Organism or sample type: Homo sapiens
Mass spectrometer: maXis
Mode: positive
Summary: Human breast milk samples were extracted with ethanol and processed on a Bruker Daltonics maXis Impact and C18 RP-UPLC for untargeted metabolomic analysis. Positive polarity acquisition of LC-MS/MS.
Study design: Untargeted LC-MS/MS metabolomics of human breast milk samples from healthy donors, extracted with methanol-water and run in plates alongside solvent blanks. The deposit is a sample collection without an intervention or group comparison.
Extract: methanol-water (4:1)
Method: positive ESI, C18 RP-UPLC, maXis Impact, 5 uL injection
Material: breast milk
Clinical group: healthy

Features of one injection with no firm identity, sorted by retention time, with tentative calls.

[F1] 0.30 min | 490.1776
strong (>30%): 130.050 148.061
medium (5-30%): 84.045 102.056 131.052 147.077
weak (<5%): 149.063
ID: Probably not a sample metabolite as such: magnesium adduct ion, MgC17H30N4O11+.

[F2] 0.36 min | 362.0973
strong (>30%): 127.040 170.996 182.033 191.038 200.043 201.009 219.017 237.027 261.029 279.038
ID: Losses from the precursor: C6H10O5 to 200.043, C6H12O6 to 182.033. No formula scored well. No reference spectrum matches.

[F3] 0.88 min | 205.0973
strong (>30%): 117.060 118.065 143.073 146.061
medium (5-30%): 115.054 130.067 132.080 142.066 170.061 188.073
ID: Likely formula C11H12N2O2 ([M+H]+, ion C11H13N2O2+). This scan alone may not settle the call.
Peak formulas, by exact mass: m/z 115.054 C9H7+; m/z 118.065 C8H8N+; m/z 132.080 C9H10N+; m/z 143.073 C10H9N+•; m/z 146.061 C9H8NO+; m/z 170.061 C11H8NO+
Candidates for C11H12N2O2 [M+H]+, with the chance of each: Tryptophan, NC(Cc1c[nH]c2ccccc12)C(=O)O (0.30); not listed (0.70)

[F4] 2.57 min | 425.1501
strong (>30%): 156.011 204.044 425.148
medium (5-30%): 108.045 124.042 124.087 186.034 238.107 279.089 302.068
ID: Likely formula C18H24N4O6S ([M+H]+, ion C18H25N4O6S+).
Peak formulas, by exact mass: m/z 108.045 C6H6NO+; m/z 124.087 C6H10N3+; m/z 156.011 C6H6NO2S+; m/z 238.107 C12H16NO4+; m/z 279.089 C11H19O6S+; m/z 302.068 C12H16NO6S+; m/z 425.148 precursor
Candidates for C18H24N4O6S [M+H]+, with the chance of each: Cc1cc(C)nc(NS(=O)(=O)c2ccc(NC3OC(C)C(O)C(O)C3O)cc2)n1 (in silico) (0.22); not listed (0.78)

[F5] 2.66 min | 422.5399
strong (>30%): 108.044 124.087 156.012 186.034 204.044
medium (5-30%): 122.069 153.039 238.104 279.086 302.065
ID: Fragments with one fitting formula: 124.087 C6H10N3+. No formula scored well. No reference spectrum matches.

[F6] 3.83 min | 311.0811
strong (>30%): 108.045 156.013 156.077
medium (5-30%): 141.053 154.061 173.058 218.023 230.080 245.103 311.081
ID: Likely Sulfadimethoxine, COc1cc(NS(=O)(=O)c2ccc(N)cc2)nc(OC)n1 (C12H14N4O4S, [M+H]+). Likely class: Benzene and substituted derivatives.
Peak formulas, by exact mass: m/z 108.045 C6H6NO+; m/z 154.061 C6H8N3O2+; m/z 156.077 C6H10N3O2+; m/z 173.058 C9H7N3O+•; m/z 218.023 C6H8N3O4S+; m/z 230.080 C11H10N4O2+•; m/z 245.103 C12H13N4O2+; m/z 311.081 precursor
Candidates for C12H14N4O4S [M+H]+, with the chance of each: Sulfadimethoxine, COc1cc(NS(=O)(=O)c2ccc(N)cc2)nc(OC)n1 (0.78); sulphamoprine, COc1cc(OC)nc(NS(=O)(=O)c2ccc(N)cc2)n1 (0.09); Sulfadoxine, COc1ncnc(NS(=O)(=O)c2ccc(N)cc2)c1OC (0.05); not listed (0.08)

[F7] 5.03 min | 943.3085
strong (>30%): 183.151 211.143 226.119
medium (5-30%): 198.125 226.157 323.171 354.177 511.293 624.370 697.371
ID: No formula scored well. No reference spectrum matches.

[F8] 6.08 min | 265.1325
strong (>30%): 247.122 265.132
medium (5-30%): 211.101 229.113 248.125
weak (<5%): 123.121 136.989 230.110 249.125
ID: Losses from the precursor: H2O to 247.122, 3 H2O to 211.101. No formula scored well. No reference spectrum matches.

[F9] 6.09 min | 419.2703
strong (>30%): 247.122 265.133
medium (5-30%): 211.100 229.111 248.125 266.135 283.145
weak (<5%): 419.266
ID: Formula candidates: C27H35N2O2+ (score 0.51, explains 72%). Top candidate: [M+H]+ of C27H34N2O2. If C27H35N2O2+: fragments: 283.145 C17H19N2O2+, 265.133 C17H17N2O+, 247.122 C17H15N2+. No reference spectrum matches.

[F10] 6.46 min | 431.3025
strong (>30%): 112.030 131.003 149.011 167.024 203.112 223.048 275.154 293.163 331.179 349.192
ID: No formula scored well. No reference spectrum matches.

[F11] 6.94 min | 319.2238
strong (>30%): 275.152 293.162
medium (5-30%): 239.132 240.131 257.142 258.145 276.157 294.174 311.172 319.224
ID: Tentative composition C18H32NaO3+. This ion alone may not settle the call. Some main peaks are unassigned, so the spectrum may be mixed.

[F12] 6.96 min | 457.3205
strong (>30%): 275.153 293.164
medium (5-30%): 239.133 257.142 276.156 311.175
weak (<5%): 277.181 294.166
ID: Formula candidates: C23H45N4O3S+ (score 0.12, explains 80%). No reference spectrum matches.

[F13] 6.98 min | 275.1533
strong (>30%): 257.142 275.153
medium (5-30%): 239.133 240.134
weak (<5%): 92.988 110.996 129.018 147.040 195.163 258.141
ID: Losses from the precursor: H2O to 257.142, 2 H2O to 239.133. No formula scored well. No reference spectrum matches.

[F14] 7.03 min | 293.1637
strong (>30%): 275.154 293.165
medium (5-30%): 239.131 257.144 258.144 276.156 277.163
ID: Losses from the precursor: H2O to 275.154. Formula candidates: C19H21N2O+ (score 0.89, explains 42%). Top candidate: [M+H]+ of C19H20N2O. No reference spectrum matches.

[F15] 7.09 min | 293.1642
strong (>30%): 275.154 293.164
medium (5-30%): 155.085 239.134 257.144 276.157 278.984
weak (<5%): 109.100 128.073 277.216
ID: Losses from the precursor: H2O to 275.154. Formula candidates: C19H21N2O+ (score 0.83, explains 31%). Top candidate: [M+H]+ of C19H20N2O. If C19H21N2O+: fragments: 275.154 C19H19N2+, 155.085 C12H11+, 109.100 C8H13+. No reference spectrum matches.

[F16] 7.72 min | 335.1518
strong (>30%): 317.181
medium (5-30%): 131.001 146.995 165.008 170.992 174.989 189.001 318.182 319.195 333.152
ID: No formula scored well. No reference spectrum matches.

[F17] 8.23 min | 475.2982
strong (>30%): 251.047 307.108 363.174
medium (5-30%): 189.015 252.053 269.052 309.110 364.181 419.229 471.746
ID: Likely formula C28H43O4P ([M+H]+, ion C28H44O4P+).
Peak formulas, by exact mass: m/z 251.047 C12H12O4P+; m/z 307.108 C16H20O4P+
Candidates for C28H43O4P [M+H]+, with the chance of each: bis(2,4-ditert-butylphenyl) hydrogen phosphate, CC(C)(C)c1ccc(OP(=O)(O)Oc2ccc(C(C)(C)C)cc2C(C)(C)C)c(C(C)(C)C)c1 (0.30); bis(2,6-ditert-butylphenyl) hydrogen phosphate, CC(C)(C)c1cccc(C(C)(C)C)c1OP(=O)(O)Oc1c(C(C)(C)C)cccc1C(C)(C)C (0.07); CC(C)(C)CC(C)(C)c1ccc(OP(=O)(O)Oc2ccc(C(C)(C)CC(C)(C)C)cc2)cc1 (0.04); bis(3,5-ditert-butylphenyl) hydrogen phosphate, CC(C)(C)c1cc(OP(=O)(O)Oc2cc(C(C)(C)C)cc(C(C)(C)C)c2)cc(C(C)(C)C)c1 (0.03); not listed (0.56)

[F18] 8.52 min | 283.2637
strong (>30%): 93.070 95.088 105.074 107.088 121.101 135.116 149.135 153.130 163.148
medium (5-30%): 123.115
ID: Composition C18H35O2+; not identified further. This scan alone may not settle the call. Some main peaks are unassigned, so the spectrum may be mixed.

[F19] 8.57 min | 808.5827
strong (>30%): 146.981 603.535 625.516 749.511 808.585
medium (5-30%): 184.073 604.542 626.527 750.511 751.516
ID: Composition C44H84NNaO8P+; not identified further. Likely class: Glycerophospholipids.
Peak formulas, by exact mass: m/z 146.981 C2H5NaO4P+; m/z 749.511 C41H75NaO8P+; m/z 808.585 precursor

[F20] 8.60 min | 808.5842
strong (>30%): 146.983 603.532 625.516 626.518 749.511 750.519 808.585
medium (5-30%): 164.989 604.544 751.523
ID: Composition C44H84NNaO8P+; not identified further.
Peak formulas, by exact mass: m/z 146.983 C2H5NaO4P+; m/z 749.511 C41H75NaO8P+; m/z 750.519 C41H76NaO8P+•; m/z 751.523 C41H77NaO8P+; m/z 808.585 precursor

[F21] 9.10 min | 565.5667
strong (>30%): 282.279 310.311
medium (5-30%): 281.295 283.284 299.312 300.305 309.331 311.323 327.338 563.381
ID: Likely N-[2-(hexadecanoylamino)ethyl]octadecanamide, CCCCCCCCCCCCCCCCCC(=O)NCCNC(=O)CCCCCCCCCCCCCCC or a close isomer (C36H72N2O2, [M+H]+). This scan alone may not settle the call.
Peak formulas, by exact mass: m/z 281.295 C18H37N2+; m/z 282.279 C18H36NO+; m/z 310.311 C20H40NO+; m/z 327.338 C20H43N2O+
Candidates for C36H72N2O2 [M+H]+, with the chance of each: N-[2-(hexadecanoylamino)ethyl]octadecanamide, CCCCCCCCCCCCCCCCCC(=O)NCCNC(=O)CCCCCCCCCCCCCCC (0.74); not listed (0.26)

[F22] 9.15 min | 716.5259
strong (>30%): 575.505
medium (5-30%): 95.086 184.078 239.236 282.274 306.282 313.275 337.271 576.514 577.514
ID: Composition C39H75NO8P+; not identified further. This scan alone may not settle the call.
Peak formulas, by exact mass: m/z 95.086 C7H11+; m/z 239.236 C16H31O+; m/z 313.275 C19H37O3+; m/z 575.505 C37H67O4+; m/z 576.514 C33H71NO4P+

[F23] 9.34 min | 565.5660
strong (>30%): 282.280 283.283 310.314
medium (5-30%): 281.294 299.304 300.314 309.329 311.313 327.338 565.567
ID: Composition C36H73N2O2+; not identified further. This scan alone may not settle the call.

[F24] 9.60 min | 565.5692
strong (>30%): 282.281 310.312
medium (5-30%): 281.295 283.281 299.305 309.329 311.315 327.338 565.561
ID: Tentative composition C36H73N2O2+. This spectrum alone may not be enough to confirm it.

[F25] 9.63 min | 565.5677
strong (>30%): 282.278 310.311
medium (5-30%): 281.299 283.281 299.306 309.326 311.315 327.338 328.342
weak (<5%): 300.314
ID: Likely N-[2-(hexadecanoylamino)ethyl]octadecanamide, CCCCCCCCCCCCCCCCCC(=O)NCCNC(=O)CCCCCCCCCCCCCCC or a close isomer (C36H72N2O2, [M+H]+).
Peak formulas, by exact mass: m/z 282.278 C18H36NO+; m/z 299.306 C18H39N2O+; m/z 309.326 C20H41N2+; m/z 310.311 C20H40NO+; m/z 327.338 C20H43N2O+
Candidates for C36H72N2O2 [M+H]+, with the chance of each: N-[2-(hexadecanoylamino)ethyl]octadecanamide, CCCCCCCCCCCCCCCCCC(=O)NCCNC(=O)CCCCCCCCCCCCCCC (0.73); not listed (0.27)

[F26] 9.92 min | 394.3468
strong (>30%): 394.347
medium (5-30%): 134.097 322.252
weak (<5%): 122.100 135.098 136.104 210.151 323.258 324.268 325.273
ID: [M+H]+ of C28H43N; best candidate, uncertain: DODPA, CC(C)(C)CC(C)(C)c1ccc(Nc2ccc(C(C)(C)CC(C)(C)C)cc2)cc1. This scan alone may not settle the call.
Peak formulas, by exact mass: m/z 134.097 C9H12N+; m/z 322.252 C23H32N+; m/z 324.268 C23H34N+; m/z 394.347 precursor
Candidates for C28H43N [M+H]+, with the chance of each: DODPA, CC(C)(C)CC(C)(C)c1ccc(Nc2ccc(C(C)(C)CC(C)(C)C)cc2)cc1 (0.65); CCC(C)CC(C)(C)c1ccc(Nc2ccc(C(C)(C)CC(C)(C)C)cc2)cc1 (0.04); not listed (0.31)

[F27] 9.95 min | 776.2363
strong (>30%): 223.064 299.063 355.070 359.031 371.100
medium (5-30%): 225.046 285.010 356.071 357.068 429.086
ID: Reads as siloxane background ion.

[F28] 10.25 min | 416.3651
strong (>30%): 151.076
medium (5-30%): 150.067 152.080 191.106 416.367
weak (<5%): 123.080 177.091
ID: Formula candidates: C24H51NO2P+ (score 0.13, explains 61%). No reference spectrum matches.

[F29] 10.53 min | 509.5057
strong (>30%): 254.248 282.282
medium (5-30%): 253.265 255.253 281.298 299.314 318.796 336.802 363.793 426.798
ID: Tentative composition C32H65N2O2+. This scan alone may not settle the call.

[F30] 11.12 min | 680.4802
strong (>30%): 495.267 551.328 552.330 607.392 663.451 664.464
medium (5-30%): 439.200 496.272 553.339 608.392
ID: Likely Tris(2,4-di-tert-butylphenyl)phosphate, CC(C)(C)c1ccc(OP(=O)(Oc2ccc(C(C)(C)C)cc2C(C)(C)C)Oc2ccc(C(C)(C)C)cc2C(C)(C)C)c(C(C)(C)C)c1 (C42H63O4P, [M+NH4]+).
Peak formulas, by exact mass: m/z 495.267 C30H40O4P+; m/z 551.328 C34H48O4P+; m/z 607.392 C38H56O4P+; m/z 663.451 C42H64O4P+; m/z 664.464 C42H65O4P+•
Candidates for C42H63O4P [M+NH4]+, with the chance of each: Tris(2,4-di-tert-butylphenyl)phosphate, CC(C)(C)c1ccc(OP(=O)(Oc2ccc(C(C)(C)C)cc2C(C)(C)C)Oc2ccc(C(C)(C)C)cc2C(C)(C)C)c(C(C)(C)C)c1 (0.80); not listed (0.20)

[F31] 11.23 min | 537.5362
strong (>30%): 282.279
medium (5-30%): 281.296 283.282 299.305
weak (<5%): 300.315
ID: [M+H]+ of C34H68N2O2; a weak lead is N-[2-(hexadecanoylamino)ethyl]hexadecanamide, CCCCCCCCCCCCCCCC(=O)NCCNC(=O)CCCCCCCCCCCCCCC or something close to it.
Peak formulas, by exact mass: m/z 281.296 C18H37N2+; m/z 282.279 C18H36NO+; m/z 299.305 C18H39N2O+
Candidates for C34H68N2O2 [M+H]+, with the chance of each: N-[2-(hexadecanoylamino)ethyl]hexadecanamide, CCCCCCCCCCCCCCCC(=O)NCCNC(=O)CCCCCCCCCCCCCCC (0.68); not listed (0.32)

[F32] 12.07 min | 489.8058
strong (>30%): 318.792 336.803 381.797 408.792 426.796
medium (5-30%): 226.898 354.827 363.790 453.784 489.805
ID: Reads as inorganic or metal-containing ion.

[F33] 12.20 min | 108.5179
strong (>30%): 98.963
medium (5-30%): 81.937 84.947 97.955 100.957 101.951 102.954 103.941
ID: Reads as inorganic or metal-containing ion.

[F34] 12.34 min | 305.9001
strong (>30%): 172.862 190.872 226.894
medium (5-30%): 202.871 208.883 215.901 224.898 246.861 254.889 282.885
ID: Reads as inorganic or metal-containing ion.

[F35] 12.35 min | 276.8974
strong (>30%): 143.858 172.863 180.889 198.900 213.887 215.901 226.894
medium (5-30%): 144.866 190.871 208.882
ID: Reads as inorganic or metal-containing ion.

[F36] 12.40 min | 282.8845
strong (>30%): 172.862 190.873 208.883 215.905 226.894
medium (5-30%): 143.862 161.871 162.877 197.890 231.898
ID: Reads as inorganic or metal-containing ion.
